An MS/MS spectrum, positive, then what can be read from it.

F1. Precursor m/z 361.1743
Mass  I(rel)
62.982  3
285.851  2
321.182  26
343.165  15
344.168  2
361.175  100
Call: Neutral losses: H2O to 343.165. Formula candidates: C19H25N2O5+, score 0.59. Top candidate: [M+H]+ of C19H24N2O5. Eluted at 5.9 min.

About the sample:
Organism or sample type: Rattus norvegicus
Mass spectrometer: Q Exactive
Preparation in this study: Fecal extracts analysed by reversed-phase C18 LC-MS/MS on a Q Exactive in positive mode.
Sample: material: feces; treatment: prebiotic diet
Dataset: ONR Primary - Rat - fecal
Tags: ONR, Stool, metabolomics, sleep, GNPS
Accession: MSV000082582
